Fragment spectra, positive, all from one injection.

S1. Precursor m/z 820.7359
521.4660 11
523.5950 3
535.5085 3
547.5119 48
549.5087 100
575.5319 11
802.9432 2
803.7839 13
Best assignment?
Best ion formula, uncertain: C51H98NO6+. A better scan would help confirm this. Eluted at 27.5 min.

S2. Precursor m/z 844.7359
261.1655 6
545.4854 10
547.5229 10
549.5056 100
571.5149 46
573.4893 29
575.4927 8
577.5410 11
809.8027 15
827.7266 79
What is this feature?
The ion is C53H98NO6+. A better scan would help confirm this. Eluted at 27.2 min.

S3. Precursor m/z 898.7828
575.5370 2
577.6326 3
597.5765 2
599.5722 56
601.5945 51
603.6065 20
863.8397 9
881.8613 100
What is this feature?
Best ion formula, uncertain: C57H104NO6+. A better scan would help confirm this. Eluted at 27.7 min.

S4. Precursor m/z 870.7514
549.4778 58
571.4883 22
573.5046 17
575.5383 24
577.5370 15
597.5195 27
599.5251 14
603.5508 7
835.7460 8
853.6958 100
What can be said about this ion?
Best ion formula, uncertain: C55H100NO6+. Eluted at 27.3 min.

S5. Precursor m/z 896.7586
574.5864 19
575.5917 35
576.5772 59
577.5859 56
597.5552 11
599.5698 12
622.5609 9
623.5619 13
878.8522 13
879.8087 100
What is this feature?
Best ion formula, uncertain: C57H100NO6+. The selected precursor is its M+2 isotope peak. Eluted at 27.0 min.

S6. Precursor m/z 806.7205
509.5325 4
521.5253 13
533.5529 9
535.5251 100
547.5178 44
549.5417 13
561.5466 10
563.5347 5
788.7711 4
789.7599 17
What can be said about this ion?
The ion is C50H96NO6+. A better scan would help confirm this. Eluted at 27.1 min.

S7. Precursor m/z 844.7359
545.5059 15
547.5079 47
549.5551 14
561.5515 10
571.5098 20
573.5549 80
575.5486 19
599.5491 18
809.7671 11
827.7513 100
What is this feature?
The ion is C53H98NO6+. A better scan would help confirm this. Eluted at 27.0 min.

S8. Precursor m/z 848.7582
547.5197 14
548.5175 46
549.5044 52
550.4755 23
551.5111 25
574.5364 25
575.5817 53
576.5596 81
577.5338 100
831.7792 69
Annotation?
Best ion formula, uncertain: C53H100NO6+. The selected precursor is its M+2 isotope peak. Eluted at 27.5 min.

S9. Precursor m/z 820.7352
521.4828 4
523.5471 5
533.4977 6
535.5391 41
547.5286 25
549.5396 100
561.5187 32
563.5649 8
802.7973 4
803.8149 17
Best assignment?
Best ion formula, uncertain: C51H98NO6+. A better scan would help confirm this. Some main peaks are unassigned, so the spectrum may be mixed. Eluted at 27.2 min.

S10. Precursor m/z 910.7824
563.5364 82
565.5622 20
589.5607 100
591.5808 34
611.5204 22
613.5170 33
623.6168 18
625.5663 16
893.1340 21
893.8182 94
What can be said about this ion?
Best ion formula, uncertain: C58H104NO6+. Eluted at 27.7 min.

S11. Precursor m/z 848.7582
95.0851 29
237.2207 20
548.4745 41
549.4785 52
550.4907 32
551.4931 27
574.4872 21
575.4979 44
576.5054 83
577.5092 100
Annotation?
Best ion formula, uncertain: C53H100NO6+. The selected precursor is its M+2 isotope peak. Eluted at 27.5 min.

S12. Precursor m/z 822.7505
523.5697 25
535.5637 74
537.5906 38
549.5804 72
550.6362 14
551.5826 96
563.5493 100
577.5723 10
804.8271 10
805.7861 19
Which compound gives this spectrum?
Best ion formula, uncertain: C51H100NO6+. A better scan would help confirm this. Eluted at 27.6 min.

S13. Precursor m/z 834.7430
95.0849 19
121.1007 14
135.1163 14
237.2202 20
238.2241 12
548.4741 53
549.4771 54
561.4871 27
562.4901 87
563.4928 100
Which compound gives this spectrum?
Best ion formula, uncertain: C52H98NO6+. The selected precursor is its M+2 isotope peak. Eluted at 27.1 min.

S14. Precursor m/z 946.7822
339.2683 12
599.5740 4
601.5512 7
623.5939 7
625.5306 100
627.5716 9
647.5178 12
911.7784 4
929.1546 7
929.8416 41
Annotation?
Ion C61H104NO6+, likely [M+NH4]+ of C61H100O6; structure open. Eluted at 27.2 min.
Peak assignments: 339.2683: C24H35O+; 599.5740: C41H75O2+; 601.5512: C40H73O3+; 623.5939: C40H79O4+; 625.5306: C45H69O+

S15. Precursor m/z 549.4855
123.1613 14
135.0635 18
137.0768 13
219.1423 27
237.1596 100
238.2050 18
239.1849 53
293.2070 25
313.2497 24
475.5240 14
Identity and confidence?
The ion is C35H65O4+. A better scan would help confirm this. Eluted at 27.4 min.

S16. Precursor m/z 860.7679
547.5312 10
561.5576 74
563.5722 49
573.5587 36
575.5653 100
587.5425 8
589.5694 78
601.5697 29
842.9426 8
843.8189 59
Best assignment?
Best ion formula, uncertain: C54H102NO6+. A better scan would help confirm this. Eluted at 27.6 min.

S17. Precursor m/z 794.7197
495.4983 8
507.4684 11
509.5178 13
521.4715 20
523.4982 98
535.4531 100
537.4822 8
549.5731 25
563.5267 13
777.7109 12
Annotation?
The ion is C49H96NO6+. A better scan would help confirm this. Eluted at 27.2 min.

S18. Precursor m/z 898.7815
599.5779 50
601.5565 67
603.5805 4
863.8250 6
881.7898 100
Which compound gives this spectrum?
The ion is C57H104NO6+. A better scan would help confirm this. Eluted at 27.5 min.

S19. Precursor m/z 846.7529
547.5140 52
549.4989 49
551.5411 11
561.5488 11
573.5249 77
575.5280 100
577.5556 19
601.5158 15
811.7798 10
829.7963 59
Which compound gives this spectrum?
Best ion formula, uncertain: C53H100NO6+. Eluted at 27.6 min.
Peak assignments: 551.5411: C39H69N+•; 573.5249: C38H69O3+; 575.5280: C37H69NO3+•; 577.5556: C38H73O3+; 601.5158: C39H69O4+

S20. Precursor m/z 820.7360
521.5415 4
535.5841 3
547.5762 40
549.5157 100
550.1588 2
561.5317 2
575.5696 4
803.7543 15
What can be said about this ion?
Best ion formula, uncertain: C51H98NO6+. A better scan would help confirm this. Eluted at 27.4 min.

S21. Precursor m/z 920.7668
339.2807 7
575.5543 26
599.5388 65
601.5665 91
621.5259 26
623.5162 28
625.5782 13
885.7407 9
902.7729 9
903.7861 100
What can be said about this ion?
Best ion formula, uncertain: C59H102NO6+. Likely class: Glycerolipids. Eluted at 27.1 min.
Peak assignments: 575.5543: C42H71+; 599.5388: C40H71O3+; 601.5665: C44H73+; 625.5782: C42H75NO2+•

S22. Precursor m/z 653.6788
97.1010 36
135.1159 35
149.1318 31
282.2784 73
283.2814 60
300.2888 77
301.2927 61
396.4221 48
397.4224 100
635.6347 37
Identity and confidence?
Small ions: 149.1318 C11H17+, 135.1159 C10H15+, 97.1010 C7H13+. Formula: undetermined. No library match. Eluted at 27.1 min.

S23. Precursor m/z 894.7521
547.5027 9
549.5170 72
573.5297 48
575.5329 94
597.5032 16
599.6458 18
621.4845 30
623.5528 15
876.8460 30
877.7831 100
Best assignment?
Best ion formula, uncertain: C57H100NO6+. Eluted at 27.1 min.

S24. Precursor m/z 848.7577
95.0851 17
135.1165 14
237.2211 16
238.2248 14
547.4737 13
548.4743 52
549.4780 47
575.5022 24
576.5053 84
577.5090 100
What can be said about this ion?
The ion is C53H100NO6+. The selected precursor is its M+2 isotope peak. Eluted at 27.3 min.

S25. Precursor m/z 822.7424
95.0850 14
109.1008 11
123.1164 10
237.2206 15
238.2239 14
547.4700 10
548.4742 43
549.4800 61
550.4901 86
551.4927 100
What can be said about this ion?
Best ion formula, uncertain: C51H98NO6+. The selected precursor is its M+2 isotope peak. Eluted at 27.4 min.

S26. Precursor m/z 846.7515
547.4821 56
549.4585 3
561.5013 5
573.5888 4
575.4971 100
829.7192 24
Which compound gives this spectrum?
The ion is C53H100NO6+. A better scan would help confirm this. Some main peaks are unassigned, so the spectrum may be mixed. Eluted at 27.4 min.

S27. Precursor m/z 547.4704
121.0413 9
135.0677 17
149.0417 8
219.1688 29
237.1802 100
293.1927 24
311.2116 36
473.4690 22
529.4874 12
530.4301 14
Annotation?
Best ion formula, uncertain: C35H63O4+. Eluted at 27.4 min.

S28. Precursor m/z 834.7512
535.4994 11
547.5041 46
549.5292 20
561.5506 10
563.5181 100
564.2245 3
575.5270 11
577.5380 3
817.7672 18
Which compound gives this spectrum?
The ion is C52H100NO6+. A better scan would help confirm this. Some main peaks are unassigned, so the spectrum may be mixed. Eluted at 27.5 min.

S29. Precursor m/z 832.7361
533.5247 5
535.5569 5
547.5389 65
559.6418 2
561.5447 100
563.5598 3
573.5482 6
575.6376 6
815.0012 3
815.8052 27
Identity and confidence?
Best ion formula, uncertain: C52H98NO6+. A better scan would help confirm this. Eluted at 27.1 min.

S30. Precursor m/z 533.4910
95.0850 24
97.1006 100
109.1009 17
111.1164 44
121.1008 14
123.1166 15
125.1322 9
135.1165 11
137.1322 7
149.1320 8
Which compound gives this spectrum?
Best ion formula, uncertain: C35H65O3+. Eluted at 27.6 min.
Peak assignments: 95.0850: C7H11+; 97.1006: C7H13+; 109.1009: C8H13+; 111.1164: C8H15+; 121.1008: C9H13+; 123.1166: C9H15+; 125.1322: C9H17+; 135.1165: C10H15+; 137.1322: C10H17+; 149.1320: C11H17+

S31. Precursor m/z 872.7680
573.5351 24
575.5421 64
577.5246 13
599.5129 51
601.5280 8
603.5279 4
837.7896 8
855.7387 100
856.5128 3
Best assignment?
Best ion formula, uncertain: C55H102NO6+. Eluted at 27.6 min.

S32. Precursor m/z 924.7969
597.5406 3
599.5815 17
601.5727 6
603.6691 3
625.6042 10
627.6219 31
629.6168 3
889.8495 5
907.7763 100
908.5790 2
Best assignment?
Best ion formula, uncertain: C59H106NO6+. Eluted at 27.6 min.

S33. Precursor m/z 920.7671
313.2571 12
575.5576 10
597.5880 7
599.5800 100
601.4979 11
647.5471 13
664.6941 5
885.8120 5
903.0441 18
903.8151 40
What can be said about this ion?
The ion is C59H102NO6+. Eluted at 27.2 min.

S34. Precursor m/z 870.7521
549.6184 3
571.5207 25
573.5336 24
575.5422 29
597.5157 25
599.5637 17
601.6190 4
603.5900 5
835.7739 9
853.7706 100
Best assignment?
Best ion formula, uncertain: C55H100NO6+. Eluted at 27.1 min.

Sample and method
Source given for the study: soil microbial community
Instrument: LTQ Orbitrap Velos Pro
Sample: treatment: rewetting with water to 19% gravimetric water; material: arid grassland soil; time: 90 min after wet-up; method: LC-MS/MS positive mode, reversed-phase lipidomics
Data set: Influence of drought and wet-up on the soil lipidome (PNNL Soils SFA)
Keywords: soil lipidomics, drought, wet-up
